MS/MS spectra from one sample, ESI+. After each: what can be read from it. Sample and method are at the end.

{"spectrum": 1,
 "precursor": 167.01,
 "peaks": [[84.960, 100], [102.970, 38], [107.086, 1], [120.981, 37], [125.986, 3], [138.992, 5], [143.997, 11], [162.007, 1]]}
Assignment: Likely calcium adduct ion: CaC3H8N2O2Na+. (p = 0.86). It comes off at 8.5 min.

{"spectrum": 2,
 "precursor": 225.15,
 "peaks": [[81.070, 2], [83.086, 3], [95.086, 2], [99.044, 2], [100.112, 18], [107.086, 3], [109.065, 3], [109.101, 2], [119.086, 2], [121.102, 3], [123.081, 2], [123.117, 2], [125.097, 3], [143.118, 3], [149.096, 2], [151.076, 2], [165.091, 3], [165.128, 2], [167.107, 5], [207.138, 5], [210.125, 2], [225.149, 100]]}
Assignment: By mass alone: 165.128 C11H17O+, 149.096 C10H13O+, 125.097 C8H13O+, 123.117 C9H15+, 123.081 C8H11O+, 121.102 C9H13+, 119.086 C9H11+, 109.101 C8H13+, 109.065 C7H9O+, 107.086 C8H11+, 95.086 C7H11+, 83.086 C6H11+, 81.070 C6H9+. No confident formula. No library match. It comes off at 8.5 min.

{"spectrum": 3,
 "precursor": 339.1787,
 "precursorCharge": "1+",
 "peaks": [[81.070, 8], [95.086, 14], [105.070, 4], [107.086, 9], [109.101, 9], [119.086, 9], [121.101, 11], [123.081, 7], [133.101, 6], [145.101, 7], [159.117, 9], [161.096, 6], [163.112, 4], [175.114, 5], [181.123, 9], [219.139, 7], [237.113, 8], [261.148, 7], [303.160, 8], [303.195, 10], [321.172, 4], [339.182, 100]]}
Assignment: By mass alone: 159.117 C12H15+, 123.081 C8H11O+, 121.101 C9H13+, 119.086 C9H11+, 109.101 C8H13+, 107.086 C8H11+, 105.070 C8H9+, 95.086 C7H11+, 81.070 C6H9+. No confident formula. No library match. It comes off at 8.5 min.

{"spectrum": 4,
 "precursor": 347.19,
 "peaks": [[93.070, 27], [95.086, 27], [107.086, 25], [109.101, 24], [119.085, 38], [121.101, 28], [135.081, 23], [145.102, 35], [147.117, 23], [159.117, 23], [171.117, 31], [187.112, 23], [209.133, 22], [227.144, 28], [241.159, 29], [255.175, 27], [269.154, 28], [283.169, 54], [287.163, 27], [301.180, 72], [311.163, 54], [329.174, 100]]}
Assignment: Likely calcium adduct ion: CaC16H34NO2Cl+. (p = 0.64). It comes off at 8.5 min.

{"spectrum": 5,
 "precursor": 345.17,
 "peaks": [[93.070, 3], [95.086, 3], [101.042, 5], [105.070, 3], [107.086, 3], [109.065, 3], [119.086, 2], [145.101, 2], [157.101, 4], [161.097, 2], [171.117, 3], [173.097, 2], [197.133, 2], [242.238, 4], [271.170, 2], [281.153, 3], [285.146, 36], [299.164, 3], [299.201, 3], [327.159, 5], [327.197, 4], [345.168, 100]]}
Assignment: By mass alone: 171.117 C13H15+, 119.086 C9H11+, 109.065 C7H9O+, 107.086 C8H11+, 105.070 C8H9+, 95.086 C7H11+, 93.070 C7H9+. No confident formula. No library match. It comes off at 8.5 min.

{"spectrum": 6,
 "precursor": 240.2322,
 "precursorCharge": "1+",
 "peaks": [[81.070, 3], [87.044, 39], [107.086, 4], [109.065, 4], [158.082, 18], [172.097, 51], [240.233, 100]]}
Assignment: By mass alone: 81.070 C6H9+. No confident formula. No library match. It comes off at 8.5 min.

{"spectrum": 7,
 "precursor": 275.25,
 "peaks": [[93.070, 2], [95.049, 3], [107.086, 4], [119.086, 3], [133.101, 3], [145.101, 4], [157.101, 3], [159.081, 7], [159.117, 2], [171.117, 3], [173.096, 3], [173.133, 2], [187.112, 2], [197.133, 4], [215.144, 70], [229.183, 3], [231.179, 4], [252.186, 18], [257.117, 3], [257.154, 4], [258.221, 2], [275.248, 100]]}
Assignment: By mass alone: 107.086 C8H11+. No confident formula. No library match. It comes off at 8.6 min.

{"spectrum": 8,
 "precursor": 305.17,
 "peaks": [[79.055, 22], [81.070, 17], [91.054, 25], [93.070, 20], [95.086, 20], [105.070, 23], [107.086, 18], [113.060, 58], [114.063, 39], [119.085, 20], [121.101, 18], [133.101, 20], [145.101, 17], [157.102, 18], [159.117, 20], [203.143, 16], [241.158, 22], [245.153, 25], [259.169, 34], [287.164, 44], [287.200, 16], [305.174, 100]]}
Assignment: By mass alone: 121.101 C9H13+, 119.085 C9H11+, 113.060 C6H9O2+, 107.086 C8H11+, 105.070 C8H9+, 95.086 C7H11+, 93.070 C7H9+, 91.054 C7H7+, 81.070 C6H9+, 79.055 C6H7+. Often a marker: 91.054 (benzyl or tropylium); isomers are possible. No confident formula. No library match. It comes off at 8.6 min.

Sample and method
Source given for the study: environmental samples
Mass spectrometer: Q Exactive
Sample metadata: extract: PPL solid-phase extraction, methanol elution; method: C18 reverse phase, positive ESI, Q Exactive; material: seawater dissolved organic matter; latitude and longitude as deposited: 34.85 N, 121.46 W
Project: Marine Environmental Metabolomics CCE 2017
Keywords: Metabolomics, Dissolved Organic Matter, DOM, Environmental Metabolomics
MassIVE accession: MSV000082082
